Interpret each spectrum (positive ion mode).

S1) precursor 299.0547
103.0537: 2 <C8H7+>
105.0349: 2
107.0102: 3
119.0508: 6
121.0299: 2
123.0078: 14
137.0596: 2
141.0675: 2
145.0260: 3
145.0632: 2
147.0434: 5 <C9H7O2+>
151.0029: 3
153.0180: 3 <C7H5O4+>
157.0650: 4
169.0660: 3
178.0257: 2 <C9H6O4+•>
181.0133: 4 <C8H5O5+>
185.0596: 4 <C12H9O2+>
195.0417: 5
197.0616: 3
213.0522: 4
215.0723: 3
223.0337: 3
225.0504: 6
227.0666: 2
241.0494: 16 <C14H9O4+ (C2H2O2 lost)>
242.0503: 3
243.0627: 9
253.0507: 3
269.0438: 20 <C15H9O5+ (CH2O lost)>
270.0457: 4
271.0585: 7 <C15H11O5+ (CO lost)>
272.0577: 2
281.0340: 2
281.0535: 2
299.0542: 100 <precursor>
Tentatively Irilone, O=c1c(-c2ccc(O)cc2)coc2cc3c(c(O)c12)OCO3 (C16H10O6, [M+H]+). tR 6.5 min.
Possible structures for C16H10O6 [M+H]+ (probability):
  62% Irilone, O=c1c(-c2ccc(O)cc2)coc2cc3c(c(O)c12)OCO3
  3% 8,9-dihydroxy-7-phenyl-[1,3]dioxolo[4,5-g]chromen-6-one, O=c1oc2cc3c(c(O)c2c(O)c1-c1ccccc1)OCO3
  35% not listed

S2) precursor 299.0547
119.0503: 4
121.0259: 2
123.0074: 15
129.0703: 2
135.0029: 1
141.0640: 2
145.0313: 2
147.0436: 5 <C9H7O2+>
148.0444: 2
150.9996: 3
157.0647: 3
169.0629: 6
171.0453: 2
177.0144: 2
181.0129: 7 <C8H5O5+>
185.0568: 2
195.0427: 2 <C13H7O2+>
197.0605: 3
198.0594: 2
213.0542: 5 <C13H9O3+ (C3H2O3 lost)>
215.0704: 1 <C13H11O3+ (C3O3 lost)>
223.0358: 3
224.0418: 1
225.0534: 7 <C14H9O3+ (C2H2O3 lost)>
226.0611: 2 <C14H10O3+•>
241.0486: 19 <C14H9O4+ (C2H2O2 lost)>
242.0553: 3 <C14H10O4+•>
243.0634: 6 <C14H11O4+ (C2O2 lost)>
244.0648: 2
253.0490: 3 <C15H9O4+ (CH2O2 lost)>
269.0436: 22 <C15H9O5+ (CH2O lost)>
270.0474: 4
271.0575: 6
272.0609: 2
281.0457: 1
299.0538: 100 <precursor>
Tentatively Irilone, O=c1c(-c2ccc(O)cc2)coc2cc3c(c(O)c12)OCO3 (C16H10O6, [M+H]+). Class: Isoflavonoids. tR 6.5 min.
Possible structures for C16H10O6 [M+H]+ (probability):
  63% Irilone, O=c1c(-c2ccc(O)cc2)coc2cc3c(c(O)c12)OCO3
  3% 8,9-dihydroxy-7-phenyl-[1,3]dioxolo[4,5-g]chromen-6-one, O=c1oc2cc3c(c(O)c2c(O)c1-c1ccccc1)OCO3
  34% not listed

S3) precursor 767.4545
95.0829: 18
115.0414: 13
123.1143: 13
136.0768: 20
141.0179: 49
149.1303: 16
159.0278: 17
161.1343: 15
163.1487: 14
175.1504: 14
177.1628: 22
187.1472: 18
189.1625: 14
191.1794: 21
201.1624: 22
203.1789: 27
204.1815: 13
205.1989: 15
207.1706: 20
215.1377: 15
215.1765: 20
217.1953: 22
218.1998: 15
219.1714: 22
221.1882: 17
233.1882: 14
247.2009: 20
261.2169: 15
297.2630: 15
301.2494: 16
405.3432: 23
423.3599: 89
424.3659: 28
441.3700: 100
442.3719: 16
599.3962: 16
By mass alone: 163.1487 C12H19+. tR 7.2 min.

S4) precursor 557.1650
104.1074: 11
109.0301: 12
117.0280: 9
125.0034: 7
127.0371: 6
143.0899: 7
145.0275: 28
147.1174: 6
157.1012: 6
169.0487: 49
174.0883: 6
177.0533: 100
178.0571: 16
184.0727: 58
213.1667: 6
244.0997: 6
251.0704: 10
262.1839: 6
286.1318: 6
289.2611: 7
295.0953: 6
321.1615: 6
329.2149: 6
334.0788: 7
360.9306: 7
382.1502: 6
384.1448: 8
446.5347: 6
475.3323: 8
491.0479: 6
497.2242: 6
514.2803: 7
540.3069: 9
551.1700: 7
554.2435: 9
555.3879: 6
By mass alone: 157.1012 C12H13+, 147.1174 C11H15+, 104.1074 C5H14NO+. tR 6.7 min.

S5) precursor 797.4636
127.0400: 7
133.0992: 7
135.1168: 11 <C10H15+>
141.0172: 43 <C6H5O4+>
145.0496: 13 <C6H9O4+>
159.0279: 16 <C6H7O5+>
161.1308: 10
163.0594: 23 <C6H11O5+>
163.1470: 12 <C12H19+>
175.1473: 9 <C13H19+>
177.0386: 16 <C6H9O6+>
177.1622: 9
189.1619: 9
191.1766: 10
201.1613: 13
203.1792: 26 <C15H23+>
204.1830: 6
205.1585: 9 <C14H21O+>
207.1732: 8 <C14H23O+>
215.1789: 7 <C16H23+>
217.1933: 19 <C16H25+>
219.1730: 15 <C15H23O+>
221.1881: 18 <C15H25O+>
229.1926: 8
233.1882: 15 <C16H25O+>
243.2074: 8
247.2034: 16
283.2427: 7 <C21H31+>
405.3510: 16 <C30H45+>
423.3600: 100 <C30H47O+>
424.3620: 32
441.3697: 82 <C30H49O2+>
442.3732: 22
581.3802: 8
599.3909: 17 <C36H55O7+>
600.3969: 7
Tentatively Soyasaponin III, CC1(C)CC(O)C2(C)CCC3(C)C(=CCC4C5(C)CCC(OC6OC(C(=O)O)C(O)C(O)C6OC6OC(CO)C(O)C(O)C6O)C(C)(CO)C5CCC43C)C2C1 or a related isomer (C42H68O14, [M+H]+). Class: Prenol lipids. tR 7.1 min.
Possible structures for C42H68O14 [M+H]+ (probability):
  68% Soyasaponin III, CC1(C)CC(O)C2(C)CCC3(C)C(=CCC4C5(C)CCC(OC6OC(C(=O)O)C(O)C(O)C6OC6OC(CO)C(O)C(O)C6O)C(C)(CO)C5CCC43C)C2C1
  7% CC1(C)CC2C3=CCC4C5(C)CCC(OC6OC(C(=O)O)C(O)C(O)C6OC6OC(CO)C(O)C(O)C6O)C(C)(CO)C5CCC4(C)C3(C)CCC2(C)CC1O
  25% not listed

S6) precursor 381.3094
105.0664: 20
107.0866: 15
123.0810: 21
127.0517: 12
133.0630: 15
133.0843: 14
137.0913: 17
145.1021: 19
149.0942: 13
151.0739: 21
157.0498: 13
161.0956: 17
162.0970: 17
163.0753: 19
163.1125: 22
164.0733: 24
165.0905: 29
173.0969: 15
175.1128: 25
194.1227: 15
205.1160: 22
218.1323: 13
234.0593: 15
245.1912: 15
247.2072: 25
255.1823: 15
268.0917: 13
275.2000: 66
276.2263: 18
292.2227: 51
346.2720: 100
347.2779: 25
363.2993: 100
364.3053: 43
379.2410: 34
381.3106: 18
Tentative composition C22H41N2O3+. tR 6.8 min.

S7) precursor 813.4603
130.0639: 10
135.1157: 10 <C10H15+>
141.0179: 50 <C6H5O4+>
145.0480: 9
147.1162: 10 <C11H15+>
159.0289: 17 <C6H7O5+>
161.1356: 10
163.0615: 23
177.0382: 18 <C6H9O6+>
177.1608: 14
187.1444: 10
189.1618: 15
191.1799: 13 <C14H23+>
201.1624: 12 <C15H21+>
203.1782: 18 <C15H23+>
205.1572: 11 <C14H21O+>
207.1741: 20 <C14H23O+>
219.1745: 13 <C15H23O+>
233.1876: 17
245.1884: 20 <C17H25O+>
263.2021: 16
264.2017: 11
295.2387: 13
304.2328: 9
353.2332: 10 <C20H33O5+>
381.3128: 11 <C27H41O+>
393.3450: 9
411.3569: 9
421.3439: 55 <C30H45O+>
422.3462: 14
423.3601: 11 <C30H47O+>
439.3549: 100 <C30H47O2+>
440.3560: 25
457.3639: 65 <C30H49O3+>
458.3652: 41
615.3884: 14 <C36H55O8+>
Tentatively Kudzusaponin SA1, CC1(C)CC2C3=CCC4C5(C)CCC(OC6OC(C(=O)O)C(O)C(O)C6OC6OC(CO)C(O)C(O)C6O)C(C)(CO)C5CCC4(C)C3(C)CCC2(C)C(O)C1O or a related isomer (C42H68O15, [M+H]+). tR 6.6 min.
Possible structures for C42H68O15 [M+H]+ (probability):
  35% Kudzusaponin SA1, CC1(C)CC2C3=CCC4C5(C)CCC(OC6OC(C(=O)O)C(O)C(O)C6OC6OC(CO)C(O)C(O)C6O)C(C)(CO)C5CCC4(C)C3(C)CCC2(C)C(O)C1O
  4% CC1(CO)CCC2(CO)C(O)CC3(C)C(=CCC4C5(C)CCC(OC6OC(C(=O)O)C(O)C(OC7OC(CO)C(O)C(O)C7O)C6O)C(C)(C)C5CCC43C)C2C1
  4% CC1(CO)CC(O)C2(C)CCC3(C)C(=CCC4C5(C)CCC(OC6OC(C(=O)O)C(O)C(O)C6OC6OC(CO)C(O)C(O)C6O)C(C)(CO)C5CCC43C)C2C1
  57% not listed

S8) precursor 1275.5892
109.0280: 41 <C6H5O2+>
115.0860: 6
127.0391: 10 <C6H7O3+>
139.0384: 6 <C7H7O3+>
141.0176: 7 <C6H5O4+>
145.0496: 4
163.0597: 5 <C6H11O5+>
169.0491: 100 <C8H9O4+>
170.0508: 9
171.0535: 3
198.1223: 5
211.0587: 8 <C10H11O5+>
217.1334: 5
226.1178: 23
227.1205: 3
240.0945: 3
243.1423: 6
257.1214: 7 <C9H21O8+>
271.0793: 18 <C12H15O7+>
331.1006: 66 <C14H19O9+>
332.1020: 13
337.1509: 4
354.1763: 23
355.1769: 5
421.3442: 19 <C30H45O+>
422.3478: 6
439.3541: 22 <C30H47O2+>
440.3569: 7
457.3647: 14 <C30H49O3+>
458.3701: 7
482.2356: 4
579.2896: 5
583.2972: 3
598.2969: 7
615.3887: 6
951.4648: 4 <C41H75O24+>
Likely Soyasaponin Af, CC(=O)OCC1OC(OC2C(O)COC(OC3C(O)C(C)(C)CC4C5=CCC6C7(C)CCC(OC8OC(C(=O)O)C(O)C(O)C8OC8OC(CO)C(O)C(O)C8O)C(C)(CO)C7CCC6(C)C5(C)CCC43C)C2O)C(OC(C)=O)C(OC(C)=O)C1OC(C)=O or a close isomer (C61H94O28, [M+H]+). tR 6.6 min.
Possible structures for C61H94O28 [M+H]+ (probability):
  46% Soyasaponin Af, CC(=O)OCC1OC(OC2C(O)COC(OC3C(O)C(C)(C)CC4C5=CCC6C7(C)CCC(OC8OC(C(=O)O)C(O)C(O)C8OC8OC(CO)C(O)C(O)C8O)C(C)(CO)C7CCC6(C)C5(C)CCC43C)C2O)C(OC(C)=O)C(OC(C)=O)C1OC(C)=O
  54% not listed

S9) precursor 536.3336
104.1067: 18 <C5H14NO+>
124.9992: 6 <C2H6O4P+>
184.0727: 100 <C5H15NO4P+>
185.0754: 8
186.0715: 3
199.0393: 2
258.1118: 3
481.0846: 3
500.3136: 7 <C26H47NO6P+ (2 H2O lost)>
518.3202: 23 <C26H49NO7P+ (H2O lost)>
519.3232: 9
520.3282: 2
536.3303: 2 <precursor>
Likely formula C26H50NO8P ([M+H]+, ion C26H51NO8P+). tR 7.1 min.

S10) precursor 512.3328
104.1070: 22 <C5H14NO+>
105.0696: 7 <C8H9+>
124.9985: 7
133.0992: 6
149.1319: 7 <C11H17+>
159.1172: 6 <C12H15+>
163.0169: 5
184.0731: 100 <C5H15NO4P+>
185.0746: 7
189.1651: 6
191.1431: 6 <C13H19O+>
201.0068: 5
215.1791: 6 <C16H23+>
237.0275: 7
255.2092: 5 <C19H27+>
261.0277: 15
271.0536: 6
279.0357: 16
280.0715: 5
311.2580: 6 <C19H35O3+>
335.0250: 12
336.0331: 5
347.2602: 8
348.2569: 8
365.0695: 6
407.0793: 9
423.0734: 5
425.0963: 7
426.0958: 8
448.2105: 5
481.0861: 15
494.3161: 11
500.2477: 6
500.7462: 6
510.3130: 5
512.3303: 16 <precursor>
Tentative composition C24H51NO8P+. Class: Glycerophospholipids. tR 7.1 min.

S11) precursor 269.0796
60.9037: 4
107.0462: 5
108.0215: 5
123.0413: 12
133.0346: 5
133.0658: 6
137.0204: 8
137.0602: 24 <C8H9O2+>
147.0459: 10
149.0257: 7
152.0689: 5
154.0264: 7 <C7H6O4+•>
155.1069: 4
156.0633: 8
163.0866: 4
170.0669: 5
181.0584: 12
187.1440: 5
197.0583: 15 <C13H9O2+ (C3H4O2 lost)>
197.0829: 5
198.0679: 8 <C13H10O2+•>
199.0669: 5
208.0500: 5
213.0905: 20 <C14H13O2+ (C2O2 lost)>
214.0936: 10
215.0982: 4
221.0518: 5
225.0505: 15
226.0609: 42 <C14H10O3+•>
227.0690: 9 <C14H11O3+ (C2H2O lost)>
237.0535: 16 <C15H9O3+ (CH4O lost)>
253.0475: 26 <C15H9O4+ (CH4 lost)>
254.0554: 26 <C15H10O4+•>
255.0632: 6 <C15H11O4+ (CH2 lost)>
256.7692: 4
269.0786: 100 <precursor>
Tentatively Formononetin, COc1ccc(-c2coc3cc(O)ccc3c2=O)cc1 or a related isomer (C16H12O4, [M+H]+). Class: Isoflavonoids. tR 6.6 min.
Possible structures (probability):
  25% isoformononetin, COc1ccc2c(=O)c(-c3ccc(O)cc3)coc2c1 as [M+H]+
  14% Formononetin, COc1ccc(-c2coc3cc(O)ccc3c2=O)cc1 as [M+H]+
  5% 6-hydroxy-3-(4-methoxyphenyl)chromen-4-one, COc1ccc(-c2coc3ccc(O)cc3c2=O)cc1 as [M+H]+
  4% Sakuranetin, COc1cc(O)c2c(c1)OC(c1ccc(O)cc1)CC2=O as [M+H-H2O]+
  52% not listed

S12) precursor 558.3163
104.1066: 16 <C5H14NO+>
120.0770: 5
124.9998: 7 <C2H6O4P+>
125.0719: 5
133.1096: 4
134.0596: 6 <C8H8NO+>
138.1225: 4
139.0738: 4
143.1090: 4
145.0284: 7 <C9H5O2+>
146.0308: 4
153.1330: 4
167.0760: 6
170.1147: 4
177.0547: 23 <C10H9O3+>
178.0605: 4
184.0724: 100 <C5H15NO4P+>
185.0752: 11
189.0754: 4 <C8H13O5+>
189.1288: 4
197.0767: 4
235.0468: 5
237.1201: 4
254.9580: 4
258.1169: 7
277.0484: 4
330.2306: 5
408.0267: 4
433.0585: 5
488.2738: 4 <C24H43NO7P+ (C4H6O lost)>
499.2416: 5 <C25H40O8P+ (C3H9N lost)>
523.2957: 4
540.3042: 17 <C28H47NO7P+ (H2O lost)>
540.4069: 4
541.3069: 6
556.3488: 9
Tentative composition C28H49NO8P+. tR 6.8 min.

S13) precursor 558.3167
55.0309: 5
69.0329: 4
98.9791: 4
104.1062: 13 <C5H14NO+>
105.1098: 7
120.0813: 4
124.9966: 9
149.1255: 4
170.1173: 4 <C9H16NO2+>
177.0541: 13 <C10H9O3+>
177.1293: 5
184.0716: 100 <C9H12O4+•>
185.0783: 6
193.0934: 4
199.1188: 5
201.0076: 5
231.1182: 4
271.0526: 4
272.1280: 6 <C16H18NO3+>
273.1434: 6
295.0681: 5
317.3355: 5
349.1599: 4
357.1786: 4
362.1343: 4 <C15H25NO7P+>
400.1930: 5
402.2300: 4
428.2099: 4
481.0970: 6
499.2386: 6
519.2936: 4
522.3022: 6
539.2278: 4
540.3007: 12
541.3123: 7
556.3121: 5
Likely formula C28H48NO8P ([M+H]+, ion C28H49NO8P+). tR 7.0 min.

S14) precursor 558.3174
104.1057: 29 <C5H14NO+>
109.1040: 6
111.0794: 6 <C7H11O+>
113.0557: 5
123.1142: 5
137.1162: 5
146.9789: 10
168.1398: 6
169.0650: 6 <C12H9O+>
173.1391: 6
184.0727: 100 <C5H15NO4P+>
185.0756: 12
217.1927: 5
231.0455: 5
232.1328: 5 <C14H18NO2+>
237.0159: 5 <C7H10O7P+>
253.1372: 6
261.2162: 5
281.0678: 5
316.1100: 5
346.1466: 6
373.2476: 5 <C20H38O4P+>
376.2481: 7 <C22H34NO4+>
423.7776: 6
429.2483: 6
478.1852: 6
499.2400: 32
500.2424: 14
512.3326: 6
522.2835: 8
540.3071: 15 <C28H47NO7P+ (H2O lost)>
541.3197: 14
542.3273: 7
555.2756: 6
555.3474: 6
556.3243: 5
Tentative composition C28H49NO8P+. Class: Glycerophospholipids. tR 7.0 min.

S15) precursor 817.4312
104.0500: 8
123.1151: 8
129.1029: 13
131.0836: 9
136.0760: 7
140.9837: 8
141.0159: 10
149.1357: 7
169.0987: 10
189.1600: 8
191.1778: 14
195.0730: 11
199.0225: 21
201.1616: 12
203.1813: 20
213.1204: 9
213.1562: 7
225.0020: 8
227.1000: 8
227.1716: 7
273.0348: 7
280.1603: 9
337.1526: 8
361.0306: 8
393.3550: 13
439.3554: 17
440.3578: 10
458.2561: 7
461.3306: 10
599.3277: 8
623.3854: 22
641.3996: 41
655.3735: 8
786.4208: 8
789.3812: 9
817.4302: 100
Mass differences fit C6H8O6 to 641.3996. By mass alone: 136.0760 C8H10NO+, 104.0500 C7H6N+. Often a marker: 136.0760 (tyrosine immonium); isomers are possible. tR 6.5 min.

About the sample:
Study organism: Mus musculus
Instrument: maXis
Preparation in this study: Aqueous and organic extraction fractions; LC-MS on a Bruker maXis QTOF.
Study design: Control mouse dataset with aqueous (A) and organic (B) extraction fractions of numbered samples, plus chow, stool, control and QC samples. Runs are triplicate injections of each sample.
This injection: material: chow diet; extract: aqueous
Title: Mouse dataset
Accession: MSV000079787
